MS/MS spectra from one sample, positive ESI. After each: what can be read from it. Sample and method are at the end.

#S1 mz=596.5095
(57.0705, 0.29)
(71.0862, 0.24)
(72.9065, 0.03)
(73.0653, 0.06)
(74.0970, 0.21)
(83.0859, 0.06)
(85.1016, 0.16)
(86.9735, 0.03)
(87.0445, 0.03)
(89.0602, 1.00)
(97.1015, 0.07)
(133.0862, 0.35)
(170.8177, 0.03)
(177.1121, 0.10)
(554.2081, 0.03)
Tentative composition C32H70NO8+. Class: Organooxygen compounds. Observed at 714 s.
Assigned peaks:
  57.0705: C4H9+
  71.0862: C5H11+
  73.0653: C4H9O+
  83.0859: C6H11+
  85.1016: C6H13+
  97.1015: C7H13+

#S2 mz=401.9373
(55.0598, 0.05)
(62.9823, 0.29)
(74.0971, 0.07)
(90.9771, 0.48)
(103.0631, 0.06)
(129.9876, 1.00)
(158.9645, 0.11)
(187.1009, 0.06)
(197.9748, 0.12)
Likely inorganic or metal-containing ion. Observed at 764 s.

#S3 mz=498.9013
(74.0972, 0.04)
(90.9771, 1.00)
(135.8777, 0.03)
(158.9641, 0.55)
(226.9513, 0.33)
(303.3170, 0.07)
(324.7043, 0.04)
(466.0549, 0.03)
Reads as salt cluster ion (C7H3O10F6Na6+). Observed at 768 s.

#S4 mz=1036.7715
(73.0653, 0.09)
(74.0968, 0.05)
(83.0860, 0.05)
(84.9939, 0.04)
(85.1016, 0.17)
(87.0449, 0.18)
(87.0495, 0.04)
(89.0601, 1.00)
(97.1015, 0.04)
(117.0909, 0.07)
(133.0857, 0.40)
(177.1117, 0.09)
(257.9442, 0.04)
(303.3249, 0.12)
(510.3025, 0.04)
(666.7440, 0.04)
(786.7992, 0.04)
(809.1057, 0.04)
Ion C52H110NO18+, likely [M+NH4]+ of C52H106O18; structure open. Observed at 705 s.
Ranked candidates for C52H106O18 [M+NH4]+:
  CCCCCCCCCCCCCCCCCCOCCOCCOCCOCCOCCOCCOCCOCCOCCOCCOCCOCCOCCOCCOCCOCCOCCO: 48%
  other: 52%
Assigned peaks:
  73.0653: C4H9O+
  83.0860: C6H11+
  85.1016: C6H13+
  87.0449: C4H7O2+
  89.0601: C4H9O2+
  97.1015: C7H13+
  117.0909: C6H13O2+
  133.0857: C6H13O3+
  177.1117: C8H17O4+

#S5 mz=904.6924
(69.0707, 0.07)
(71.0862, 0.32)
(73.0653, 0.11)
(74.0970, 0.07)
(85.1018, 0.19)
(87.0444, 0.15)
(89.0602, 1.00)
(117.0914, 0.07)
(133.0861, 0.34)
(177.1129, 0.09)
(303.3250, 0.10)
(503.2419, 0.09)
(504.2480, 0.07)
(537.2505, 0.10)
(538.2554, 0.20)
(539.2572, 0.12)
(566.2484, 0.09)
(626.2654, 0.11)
Ion C46H98NO15+, likely [M+NH4]+ of C46H94O15; structure open. Class: Organooxygen compounds. Observed at 708 s.
Ranked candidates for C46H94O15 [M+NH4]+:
  CCCCCCCCCCCCCCCCCCOCCOCCOCCOCCOCCOCCOCCOCCOCCOCCOCCOCCOCCOCCO: 49%
  other: 51%
Assigned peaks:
  69.0707: C5H9+
  71.0862: C5H11+
  73.0653: C4H9O+
  85.1018: C6H13+
  87.0444: C4H7O2+
  89.0602: C4H9O2+
  117.0914: C6H13O2+
  133.0861: C6H13O3+
  177.1129: C8H17O4+

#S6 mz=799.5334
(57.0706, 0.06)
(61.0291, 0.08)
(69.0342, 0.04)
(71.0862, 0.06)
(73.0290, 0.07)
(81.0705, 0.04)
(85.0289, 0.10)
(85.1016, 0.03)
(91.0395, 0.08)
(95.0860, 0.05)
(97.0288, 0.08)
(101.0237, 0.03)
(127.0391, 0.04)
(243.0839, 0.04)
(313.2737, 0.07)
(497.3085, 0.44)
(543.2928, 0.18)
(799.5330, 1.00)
Ion C45H76NaO10+, likely [M+Na]+ of C45H76O10; structure open. Observed at 739 s.
Assigned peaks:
  57.0706: C4H9+
  61.0291: C2H5O2+
  69.0342: C4H5O+
  71.0862: C5H11+
  73.0290: C3H5O2+
  81.0705: C6H9+
  85.0289: C4H5O2+
  85.1016: C6H13+
  91.0395: C3H7O3+
  95.0860: C7H11+
  97.0288: C5H5O2+
  101.0237: C4H5O3+
  127.0391: C6H7O3+
  243.0839: C9H16NaO6+
  497.3085: C25H46NaO8+
  799.5330: C45H76NaO10+ precursor

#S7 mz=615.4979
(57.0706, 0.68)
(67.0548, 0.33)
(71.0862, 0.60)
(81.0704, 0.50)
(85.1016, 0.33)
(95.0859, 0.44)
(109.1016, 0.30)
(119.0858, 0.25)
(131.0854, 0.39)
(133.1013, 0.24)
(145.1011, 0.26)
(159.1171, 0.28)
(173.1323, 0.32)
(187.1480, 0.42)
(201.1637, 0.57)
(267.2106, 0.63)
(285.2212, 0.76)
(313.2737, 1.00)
Tentative composition C39H67O5+. Observed at 707 s.
Assigned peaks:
  57.0706: C4H9+
  67.0548: C5H7+
  71.0862: C5H11+
  81.0704: C6H9+
  85.1016: C6H13+
  95.0859: C7H11+
  109.1016: C8H13+
  119.0858: C9H11+
  131.0854: C10H11+
  133.1013: C10H13+
  145.1011: C11H13+
  159.1171: C12H15+
  173.1323: C13H17+
  187.1480: C14H19+
  201.1637: C15H21+
  313.2737: C19H37O3+

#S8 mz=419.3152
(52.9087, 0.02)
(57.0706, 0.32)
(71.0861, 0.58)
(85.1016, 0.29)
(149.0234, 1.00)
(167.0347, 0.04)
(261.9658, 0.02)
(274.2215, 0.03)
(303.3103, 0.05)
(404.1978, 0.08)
Ion C26H43O4+, likely [M+H]+ of C26H42O4; structure open. Class: Benzene and substituted derivatives. Observed at 707 s.
Ranked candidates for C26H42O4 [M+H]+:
  Diisononyl phthalate, CC(C)CCCCCCOC(=O)c1ccccc1C(=O)OCCCCCCC(C)C: 30%
  Bis(3,5,5-trimethylhexyl) phthalate, CC(CCOC(=O)c1ccccc1C(=O)OCCC(C)CC(C)(C)C)CC(C)(C)C: 5%
  bis(2,4-dimethylheptyl) benzene-1,2-dicarboxylate, CCCC(C)CC(C)COC(=O)c1ccccc1C(=O)OCC(C)CC(C)CCC: 3%
  other: 62%
Assigned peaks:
  57.0706: C4H9+
  71.0861: C5H11+
  85.1016: C6H13+
  149.0234: C8H5O3+

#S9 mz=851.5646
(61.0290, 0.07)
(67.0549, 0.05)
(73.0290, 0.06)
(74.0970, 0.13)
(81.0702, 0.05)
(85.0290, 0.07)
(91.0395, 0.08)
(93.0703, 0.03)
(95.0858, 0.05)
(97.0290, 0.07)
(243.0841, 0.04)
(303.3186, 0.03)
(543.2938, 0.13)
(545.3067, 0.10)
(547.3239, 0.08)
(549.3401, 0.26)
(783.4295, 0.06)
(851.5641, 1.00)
By mass alone: 97.0290 C5H5O2+, 95.0858 C7H11+, 93.0703 C7H9+, 91.0395 C3H7O3+, 85.0290 C4H5O2+, 81.0702 C6H9+, 74.0970 C4H12N+, 73.0290 C3H5O2+, 67.0549 C5H7+, 61.0290 C2H5O2+. Observed at 746 s.

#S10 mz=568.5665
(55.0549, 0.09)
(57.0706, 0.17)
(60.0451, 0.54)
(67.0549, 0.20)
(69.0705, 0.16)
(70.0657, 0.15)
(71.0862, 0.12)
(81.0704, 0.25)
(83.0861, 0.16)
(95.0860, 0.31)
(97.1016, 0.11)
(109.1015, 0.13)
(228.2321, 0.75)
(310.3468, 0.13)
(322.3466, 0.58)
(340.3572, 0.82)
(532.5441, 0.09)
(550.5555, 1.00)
The ion is C36H74NO3+. Class: Sphingolipids. Observed at 753 s.
Assigned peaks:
  55.0549: C4H7+
  57.0706: C4H9+
  60.0451: C2H6NO+
  67.0549: C5H7+
  69.0705: C5H9+
  70.0657: C4H8N+
  71.0862: C5H11+
  81.0704: C6H9+
  83.0861: C6H11+
  95.0860: C7H11+
  97.1016: C7H13+
  109.1015: C8H13+
  228.2321: C14H30NO+

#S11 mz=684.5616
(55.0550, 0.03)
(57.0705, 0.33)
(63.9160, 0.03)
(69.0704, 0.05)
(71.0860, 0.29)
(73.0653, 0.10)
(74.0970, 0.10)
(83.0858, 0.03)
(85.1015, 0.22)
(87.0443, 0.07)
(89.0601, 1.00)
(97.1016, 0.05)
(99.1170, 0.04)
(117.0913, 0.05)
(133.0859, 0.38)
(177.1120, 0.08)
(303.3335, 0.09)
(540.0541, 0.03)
Tentatively CCCCCCCCCCCCCCCCCCOCCOCCOCCOCCOCCOCCOCCOCCOCCO or a related isomer (C36H74O10, [M+NH4]+). Class: Organooxygen compounds. Observed at 713 s.
Ranked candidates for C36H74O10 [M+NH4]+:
  CCCCCCCCCCCCCCCCCCOCCOCCOCCOCCOCCOCCOCCOCCOCCO: 54%
  other: 46%
Assigned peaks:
  57.0705: C4H9+
  69.0704: C5H9+
  71.0860: C5H11+
  73.0653: C4H9O+
  85.1015: C6H13+
  87.0443: C4H7O2+
  97.1016: C7H13+
  99.1170: C7H15+
  117.0913: C6H13O2+

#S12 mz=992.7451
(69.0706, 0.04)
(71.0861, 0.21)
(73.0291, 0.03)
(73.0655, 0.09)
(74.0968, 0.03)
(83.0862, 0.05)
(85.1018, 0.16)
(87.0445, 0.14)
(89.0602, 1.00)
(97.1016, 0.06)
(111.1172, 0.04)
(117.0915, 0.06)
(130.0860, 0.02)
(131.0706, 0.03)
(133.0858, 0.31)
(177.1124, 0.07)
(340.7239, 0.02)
Tentatively CCCCCCCCCCCCCCCCCCOCCOCCOCCOCCOCCOCCOCCOCCOCCOCCOCCOCCOCCOCCOCCOCCO or a related isomer (C50H102O17, [M+NH4]+). Observed at 706 s.
Ranked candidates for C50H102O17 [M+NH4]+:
  CCCCCCCCCCCCCCCCCCOCCOCCOCCOCCOCCOCCOCCOCCOCCOCCOCCOCCOCCOCCOCCOCCO: 50%
  CC(C)CCCCCCCCCCCCCCCOCCOCCOCCOCCOCCOCCOCCOCCOCCOCCOCCOCCOCCOCCOCCOCCO: 4%
  other: 46%
Assigned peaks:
  71.0861: C5H11+
  73.0655: C4H9O+
  83.0862: C6H11+
  85.1018: C6H13+
  87.0445: C4H7O2+
  89.0602: C4H9O2+
  97.1016: C7H13+
  117.0915: C6H13O2+
  133.0858: C6H13O3+
  177.1124: C8H17O4+

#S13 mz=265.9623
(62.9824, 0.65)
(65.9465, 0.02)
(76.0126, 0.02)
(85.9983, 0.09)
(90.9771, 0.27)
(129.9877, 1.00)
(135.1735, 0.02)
Likely inorganic or metal-containing ion. Observed at 746 s.

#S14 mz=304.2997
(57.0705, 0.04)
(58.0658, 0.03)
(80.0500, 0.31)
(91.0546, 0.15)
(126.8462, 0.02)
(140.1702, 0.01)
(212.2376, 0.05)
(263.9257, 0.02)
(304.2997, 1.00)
Tentatively Benzododecinium, CCCCCCCCCCCC[N+](C)(C)Cc1ccccc1 or a related isomer (C21H38N, [M]+). Observed at 705 s.
Ranked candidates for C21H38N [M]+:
  Benzododecinium, CCCCCCCCCCCC[N+](C)(C)Cc1ccccc1: 69%
  Cetylpyridinium, CCCCCCCCCCCCCCCC[n+]1ccccc1: 6%
  other: 25%
Assigned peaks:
  57.0705: C4H9+
  58.0658: C3H8N+
  80.0500: C5H6N+
  91.0546: C7H7+
  212.2376: C14H30N+
  304.2997: C21H38N+ precursor

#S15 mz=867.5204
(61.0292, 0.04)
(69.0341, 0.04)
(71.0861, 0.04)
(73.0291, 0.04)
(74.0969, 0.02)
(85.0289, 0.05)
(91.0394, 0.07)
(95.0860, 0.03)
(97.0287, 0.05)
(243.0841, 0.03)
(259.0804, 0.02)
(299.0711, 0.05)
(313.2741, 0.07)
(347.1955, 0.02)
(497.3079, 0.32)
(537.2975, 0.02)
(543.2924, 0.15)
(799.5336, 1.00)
By mass alone: 91.0394 C3H7O3+, 85.0289 C4H5O2+. Observed at 741 s.

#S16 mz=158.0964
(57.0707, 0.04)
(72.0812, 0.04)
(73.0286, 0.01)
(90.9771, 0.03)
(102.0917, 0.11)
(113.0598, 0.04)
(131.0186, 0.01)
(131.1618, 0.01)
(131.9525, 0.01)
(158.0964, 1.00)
No annotation. Observed at 734 s.

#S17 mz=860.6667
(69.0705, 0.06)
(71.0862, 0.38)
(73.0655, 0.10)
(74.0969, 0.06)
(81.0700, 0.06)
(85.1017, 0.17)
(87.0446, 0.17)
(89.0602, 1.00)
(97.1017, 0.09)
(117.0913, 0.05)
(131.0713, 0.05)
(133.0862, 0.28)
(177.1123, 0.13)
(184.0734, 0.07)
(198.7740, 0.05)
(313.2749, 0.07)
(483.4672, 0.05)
Tentatively CCCCCCCCCCCCCCCCCCOCCOCCOCCOCCOCCOCCOCCOCCOCCOCCOCCOCCOCCO or a related isomer (C44H90O14, [M+NH4]+). Observed at 709 s.
Ranked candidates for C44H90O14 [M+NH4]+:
  CCCCCCCCCCCCCCCCCCOCCOCCOCCOCCOCCOCCOCCOCCOCCOCCOCCOCCOCCO: 52%
  other: 48%
Assigned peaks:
  69.0705: C5H9+
  71.0862: C5H11+
  73.0655: C4H9O+
  81.0700: C6H9+
  85.1017: C6H13+
  87.0446: C4H7O2+
  89.0602: C4H9O2+
  97.1017: C7H13+
  117.0913: C6H13O2+
  131.0713: C6H11O3+
  133.0862: C6H13O3+
  177.1123: C8H17O4+
  313.2749: C19H37O3+

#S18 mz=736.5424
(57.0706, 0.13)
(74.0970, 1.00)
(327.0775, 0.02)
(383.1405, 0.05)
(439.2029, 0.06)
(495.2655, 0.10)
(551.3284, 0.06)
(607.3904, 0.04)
By mass alone: 74.0970 C4H12N+, 57.0706 C4H9+. Observed at 704 s.

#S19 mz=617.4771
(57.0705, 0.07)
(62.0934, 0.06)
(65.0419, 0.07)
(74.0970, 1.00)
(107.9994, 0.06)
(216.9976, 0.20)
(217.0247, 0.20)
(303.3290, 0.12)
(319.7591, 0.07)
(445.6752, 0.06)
By mass alone: 74.0970 C4H12N+, 57.0705 C4H9+. Observed at 752 s.

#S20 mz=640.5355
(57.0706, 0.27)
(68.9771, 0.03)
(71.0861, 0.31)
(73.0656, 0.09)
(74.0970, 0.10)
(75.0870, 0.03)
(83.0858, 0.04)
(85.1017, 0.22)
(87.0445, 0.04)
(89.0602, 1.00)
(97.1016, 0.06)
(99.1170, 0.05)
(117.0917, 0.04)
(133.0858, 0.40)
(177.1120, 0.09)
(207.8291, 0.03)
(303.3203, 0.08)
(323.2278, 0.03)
Tentatively CCCCCCCCCCCCCCCCCCOCCOCCOCCOCCOCCOCCOCCOCCO or a related isomer (C34H70O9, [M+NH4]+). Class: Organooxygen compounds. Observed at 713 s.
Ranked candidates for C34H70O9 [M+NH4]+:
  CCCCCCCCCCCCCCCCCCOCCOCCOCCOCCOCCOCCOCCOCCO: 62%
  other: 38%
Assigned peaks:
  57.0706: C4H9+
  71.0861: C5H11+
  73.0656: C4H9O+
  83.0858: C6H11+
  85.1017: C6H13+
  87.0445: C4H7O2+
  97.1016: C7H13+
  99.1170: C7H15+

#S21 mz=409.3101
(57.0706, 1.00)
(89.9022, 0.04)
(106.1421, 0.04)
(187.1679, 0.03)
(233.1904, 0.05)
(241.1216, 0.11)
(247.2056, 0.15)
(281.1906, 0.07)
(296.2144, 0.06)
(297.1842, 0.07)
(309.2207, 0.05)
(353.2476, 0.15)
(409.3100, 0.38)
Ion C28H41O2+, likely [M+H]+ of C28H40O2; structure open. Observed at 767 s.
Ranked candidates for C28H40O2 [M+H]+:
  CC(C)(C)C1=CC(=C2C=C(C(C)(C)C)C(=O)C(C(C)(C)C)=C2)C=C(C(C)(C)C)C1=O: 48%
  CC(C)(C)C1=CC(=C2C=C(C(C)(C)C)C=C(C(C)(C)C)C2=O)C(=O)C(C(C)(C)C)=C1: 8%
  CC(C)(C)C1=CC(=O)C=C(C(C)(C)C)C1=C1C(C(C)(C)C)=CC(=O)C=C1C(C)(C)C: 5%
  CC(C)(C)C1=CC(=C2C=C(C(C)(C)C)C(=O)C(C(C)(C)C)=C2)C(=O)C(C(C)(C)C)=C1: 5%
  CC(C)CC1=CC(=C2C=C(C(C)(C)C)C(=O)C(C(C)(C)C)=C2)C=C(CC(C)C)C1=O: 4%
  other: 30%
Assigned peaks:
  57.0706: C4H9+
  233.1904: C16H25O+
  247.2056: C17H27O+
  281.1906: C20H25O+
  353.2476: C24H33O2+
  409.3100: C28H41O2+ precursor

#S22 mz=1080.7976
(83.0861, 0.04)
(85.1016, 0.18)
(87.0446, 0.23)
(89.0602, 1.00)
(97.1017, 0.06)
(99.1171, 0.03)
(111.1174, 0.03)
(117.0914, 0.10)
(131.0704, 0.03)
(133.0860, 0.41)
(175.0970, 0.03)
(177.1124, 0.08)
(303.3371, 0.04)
Ion C54H114NO19+, likely [M+NH4]+ of C54H110O19; structure open. Class: Organooxygen compounds. Observed at 704 s.
Ranked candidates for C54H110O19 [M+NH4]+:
  CCCCCCCCCCCCCCCCCCOCCOCCOCCOCCOCCOCCOCCOCCOCCOCCOCCOCCOCCOCCOCCOCCOCCOCCO: 48%
  other: 52%
Assigned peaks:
  83.0861: C6H11+
  85.1016: C6H13+
  87.0446: C4H7O2+
  89.0602: C4H9O2+
  97.1017: C7H13+
  117.0914: C6H13O2+
  133.0860: C6H13O3+
  177.1124: C8H17O4+

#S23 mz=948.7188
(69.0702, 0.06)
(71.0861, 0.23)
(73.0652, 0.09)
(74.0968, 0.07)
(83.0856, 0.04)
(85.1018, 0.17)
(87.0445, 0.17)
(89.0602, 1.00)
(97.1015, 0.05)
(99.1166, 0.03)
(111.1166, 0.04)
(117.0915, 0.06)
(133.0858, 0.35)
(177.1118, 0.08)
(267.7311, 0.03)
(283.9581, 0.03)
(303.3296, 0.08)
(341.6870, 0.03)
Ion C48H102NO16+, likely [M+NH4]+ of C48H98O16; structure open. Observed at 707 s.
Ranked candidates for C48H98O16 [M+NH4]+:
  CCCCCCCCCCCCCCCCCCOCCOCCOCCOCCOCCOCCOCCOCCOCCOCCOCCOCCOCCOCCOCCO: 48%
  other: 52%
Assigned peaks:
  69.0702: C5H9+
  71.0861: C5H11+
  73.0652: C4H9O+
  83.0856: C6H11+
  85.1018: C6H13+
  87.0445: C4H7O2+
  89.0602: C4H9O2+
  97.1015: C7H13+
  117.0915: C6H13O2+
  133.0858: C6H13O3+
  177.1118: C8H17O4+

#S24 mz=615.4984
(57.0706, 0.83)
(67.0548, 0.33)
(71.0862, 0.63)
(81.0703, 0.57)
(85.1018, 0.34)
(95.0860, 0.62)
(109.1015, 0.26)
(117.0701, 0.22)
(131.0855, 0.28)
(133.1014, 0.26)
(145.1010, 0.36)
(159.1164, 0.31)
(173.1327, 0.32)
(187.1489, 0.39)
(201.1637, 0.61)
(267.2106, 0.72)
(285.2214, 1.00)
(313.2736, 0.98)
Tentative composition C39H67O5+. Observed at 740 s.
Assigned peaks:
  57.0706: C4H9+
  67.0548: C5H7+
  71.0862: C5H11+
  81.0703: C6H9+
  85.1018: C6H13+
  95.0860: C7H11+
  109.1015: C8H13+
  117.0701: C9H9+
  131.0855: C10H11+
  133.1014: C10H13+
  145.1010: C11H13+
  159.1164: C12H15+
  173.1327: C13H17+
  187.1489: C14H19+
  201.1637: C15H21+
  285.2214: C20H29O+

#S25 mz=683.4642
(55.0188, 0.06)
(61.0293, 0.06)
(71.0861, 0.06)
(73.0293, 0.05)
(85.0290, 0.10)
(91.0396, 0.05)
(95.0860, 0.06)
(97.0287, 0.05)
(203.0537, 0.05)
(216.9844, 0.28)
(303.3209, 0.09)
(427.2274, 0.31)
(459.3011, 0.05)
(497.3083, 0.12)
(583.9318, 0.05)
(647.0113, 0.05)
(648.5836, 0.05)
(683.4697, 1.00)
Tentative composition C38H68O8P+. Observed at 722 s.

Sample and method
Species: Porphyra
Acquired on: Q Exactive HF
Preparation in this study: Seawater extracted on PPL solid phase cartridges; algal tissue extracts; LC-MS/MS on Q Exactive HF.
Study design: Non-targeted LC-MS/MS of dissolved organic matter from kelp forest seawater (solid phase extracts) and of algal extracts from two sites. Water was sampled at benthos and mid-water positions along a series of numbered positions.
Sample: setting: kelp forest site 2; material: algal tissue extract
Dataset: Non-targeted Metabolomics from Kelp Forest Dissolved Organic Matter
